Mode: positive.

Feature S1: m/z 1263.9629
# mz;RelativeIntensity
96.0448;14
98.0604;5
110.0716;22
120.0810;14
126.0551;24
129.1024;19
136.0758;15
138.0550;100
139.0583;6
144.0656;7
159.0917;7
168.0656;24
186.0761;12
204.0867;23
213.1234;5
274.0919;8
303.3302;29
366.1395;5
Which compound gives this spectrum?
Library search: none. Formula: undetermined. By mass alone: 159.0917 C10H11N2+, 144.0656 C6H10NO3+, 129.1024 C6H13N2O+, 126.0551 C6H8NO2+, 120.0810 C8H10N+, 110.0716 C5H8N3+, 98.0604 C5H8NO+, 96.0448 C5H6NO+. Eluted at 36.5 min.

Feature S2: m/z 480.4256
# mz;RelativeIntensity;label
57.0706;10;C4H9+
71.0861;4;C5H11+
73.0654;2;
74.0970;100;
75.1003;2;
80.9483;3;
82.9454;2;
85.1017;2;
89.0602;14;
90.9771;1;
133.0859;5;
219.0527;3;
219.0540;6;
219.0558;6;
219.0584;2;
303.3286;1;
303.3313;1;
Best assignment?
Best ion formula, uncertain: C26H58NO6+. Confidence 0.87. Eluted at 33.8 min.

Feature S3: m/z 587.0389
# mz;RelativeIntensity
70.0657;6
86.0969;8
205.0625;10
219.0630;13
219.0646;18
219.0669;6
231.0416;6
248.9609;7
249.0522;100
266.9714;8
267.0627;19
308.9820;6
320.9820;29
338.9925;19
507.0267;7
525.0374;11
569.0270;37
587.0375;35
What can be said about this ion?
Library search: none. Formula: undetermined. By mass alone: 86.0969 C5H12N+, 70.0657 C4H8N+. Eluted at 37.7 min.

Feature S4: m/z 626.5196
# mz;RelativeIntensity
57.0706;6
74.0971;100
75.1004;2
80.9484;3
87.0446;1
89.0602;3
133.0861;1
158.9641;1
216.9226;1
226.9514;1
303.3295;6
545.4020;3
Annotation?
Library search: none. Formula: undetermined. By mass alone: 74.0971 C4H12N+, 57.0706 C4H9+. Eluted at 34.9 min.

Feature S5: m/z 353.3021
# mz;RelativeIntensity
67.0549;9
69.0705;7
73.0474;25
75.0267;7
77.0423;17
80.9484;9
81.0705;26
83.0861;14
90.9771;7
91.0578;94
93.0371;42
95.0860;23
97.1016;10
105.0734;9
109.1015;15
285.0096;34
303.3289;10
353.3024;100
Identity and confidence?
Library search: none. Formula: undetermined. By mass alone: 109.1015 C8H13+, 97.1016 C7H13+, 95.0860 C7H11+, 83.0861 C6H11+, 81.0705 C6H9+, 69.0705 C5H9+, 67.0549 C5H7+. Eluted at 36.4 min.

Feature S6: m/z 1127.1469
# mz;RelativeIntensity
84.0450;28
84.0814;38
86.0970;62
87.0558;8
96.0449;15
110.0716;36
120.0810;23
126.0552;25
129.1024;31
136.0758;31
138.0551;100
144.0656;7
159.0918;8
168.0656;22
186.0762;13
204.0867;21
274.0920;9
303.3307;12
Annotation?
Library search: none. Formula: undetermined. By mass alone: 159.0918 C10H11N2+, 144.0656 C6H10NO3+, 138.0551 C7H8NO2+, 136.0758 C8H10NO+, 129.1024 C6H13N2O+, 126.0552 C6H8NO2+, 120.0810 C8H10N+, 110.0716 C5H8N3+, 96.0449 C5H6NO+, 87.0558 C3H7N2O+, 86.0970 C5H12N+, 84.0814 C5H10N+, 84.0450 C4H6NO+. Eluted at 30.7 min.

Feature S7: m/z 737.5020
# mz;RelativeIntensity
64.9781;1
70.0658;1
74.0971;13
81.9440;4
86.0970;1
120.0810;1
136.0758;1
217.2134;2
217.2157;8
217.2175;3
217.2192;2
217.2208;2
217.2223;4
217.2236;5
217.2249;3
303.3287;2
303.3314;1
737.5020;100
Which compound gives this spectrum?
Best ion formula, uncertain: C36H74NaO13+. This ion alone may not settle the call. Eluted at 32.1 min.

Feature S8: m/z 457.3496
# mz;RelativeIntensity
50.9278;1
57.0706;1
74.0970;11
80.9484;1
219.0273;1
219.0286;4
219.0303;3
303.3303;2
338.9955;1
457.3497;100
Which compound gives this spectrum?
Ion formula C24H50NaO6+; adduct and structure open. This ion alone may not settle the call. Eluted at 31.7 min.

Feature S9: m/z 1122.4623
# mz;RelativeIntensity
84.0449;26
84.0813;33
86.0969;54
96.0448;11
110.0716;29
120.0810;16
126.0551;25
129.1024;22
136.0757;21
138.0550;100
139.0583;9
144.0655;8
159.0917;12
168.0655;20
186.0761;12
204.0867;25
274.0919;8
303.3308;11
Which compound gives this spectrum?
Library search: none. Formula: undetermined. By mass alone: 159.0917 C10H11N2+, 144.0655 C6H10NO3+, 129.1024 C6H13N2O+, 126.0551 C6H8NO2+, 120.0810 C8H10N+, 110.0716 C5H8N3+, 96.0448 C5H6NO+, 86.0969 C5H12N+, 84.0813 C5H10N+, 84.0449 C4H6NO+. Eluted at 36.5 min.

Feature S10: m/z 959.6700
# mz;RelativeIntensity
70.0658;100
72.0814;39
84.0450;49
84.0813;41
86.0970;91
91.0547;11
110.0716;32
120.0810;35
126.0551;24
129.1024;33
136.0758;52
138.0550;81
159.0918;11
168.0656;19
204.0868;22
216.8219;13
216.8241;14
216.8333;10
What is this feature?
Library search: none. Formula: undetermined. By mass alone: 159.0918 C10H11N2+, 136.0758 C8H10NO+, 129.1024 C6H13N2O+, 126.0551 C6H8NO2+, 120.0810 C8H10N+, 110.0716 C5H8N3+, 91.0547 C7H7+, 86.0970 C5H12N+, 84.0813 C5H10N+, 84.0450 C4H6NO+, 72.0814 C4H10N+, 70.0658 C4H8N+. Eluted at 30.7 min.

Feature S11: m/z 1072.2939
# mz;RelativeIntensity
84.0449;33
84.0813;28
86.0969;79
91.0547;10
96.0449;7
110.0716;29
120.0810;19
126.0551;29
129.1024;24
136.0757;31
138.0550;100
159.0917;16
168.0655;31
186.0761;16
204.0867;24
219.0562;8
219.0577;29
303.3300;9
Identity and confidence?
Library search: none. Formula: undetermined. By mass alone: 159.0917 C10H11N2+, 129.1024 C6H13N2O+, 126.0551 C6H8NO2+, 120.0810 C8H10N+, 110.0716 C5H8N3+, 96.0449 C5H6NO+, 91.0547 C7H7+, 86.0969 C5H12N+, 84.0813 C5H10N+, 84.0449 C4H6NO+. Eluted at 36.6 min.

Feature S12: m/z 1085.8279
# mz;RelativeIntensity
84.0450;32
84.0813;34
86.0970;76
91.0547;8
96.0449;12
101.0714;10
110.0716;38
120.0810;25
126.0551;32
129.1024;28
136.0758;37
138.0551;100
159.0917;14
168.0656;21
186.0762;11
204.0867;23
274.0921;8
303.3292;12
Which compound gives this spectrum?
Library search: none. Formula: undetermined. By mass alone: 159.0917 C10H11N2+, 138.0551 C7H8NO2+, 136.0758 C8H10NO+, 129.1024 C6H13N2O+, 126.0551 C6H8NO2+, 120.0810 C8H10N+, 110.0716 C5H8N3+, 101.0714 C4H9N2O+, 96.0449 C5H6NO+, 91.0547 C7H7+, 86.0970 C5H12N+, 84.0813 C5H10N+, 84.0450 C4H6NO+. Eluted at 30.5 min.

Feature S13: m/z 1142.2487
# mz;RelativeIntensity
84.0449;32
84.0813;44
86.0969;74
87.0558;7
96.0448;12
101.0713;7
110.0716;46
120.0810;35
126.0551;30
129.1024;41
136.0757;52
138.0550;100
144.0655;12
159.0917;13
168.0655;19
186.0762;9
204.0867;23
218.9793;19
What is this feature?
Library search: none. Formula: undetermined. By mass alone: 159.0917 C10H11N2+, 144.0655 C6H10NO3+, 129.1024 C6H13N2O+, 126.0551 C6H8NO2+, 120.0810 C8H10N+, 110.0716 C5H8N3+, 101.0713 C4H9N2O+, 96.0448 C5H6NO+, 87.0558 C3H7N2O+, 86.0969 C5H12N+, 84.0813 C5H10N+, 84.0449 C4H6NO+. Eluted at 30.5 min.

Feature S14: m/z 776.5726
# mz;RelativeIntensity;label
57.0706;26;C4H9+
70.0657;8;
71.0861;23;C5H11+
72.0814;5;
73.0654;8;C4H9O+
84.0449;5;
85.1017;16;C6H13+
86.0970;9;
87.0446;14;C4H7O2+
89.0602;100;C4H9O2+
110.0716;5;
117.0912;4;C6H13O2+
133.0860;34;C6H13O3+
136.0757;8;
177.1122;8;C8H17O4+
219.0444;5;
219.0460;26;
303.3303;8;
Best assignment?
C38H82NO14+; most likely C38H78O14 as [M+NH4]+. No structure assigned. Confidence 0.88. Eluted at 33.6 min.
Candidates for C38H78O14 [M+NH4]+, with the chance of each: CCCCCCCCCCCCOCCOCCOCCOCCOCCOCCOCCOCCOCCOCCOCCOCCOCCO (0.30) | other (0.70)

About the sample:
Source: Vipera
Mass spectrometer: Q Exactive HF
Preparation in this study: Venom samples analysed native or reduced with TCEP; top-down LC-MS/MS on Q Exactive HF.
Material: venom
Treatment: reduced with TCEP
Dataset: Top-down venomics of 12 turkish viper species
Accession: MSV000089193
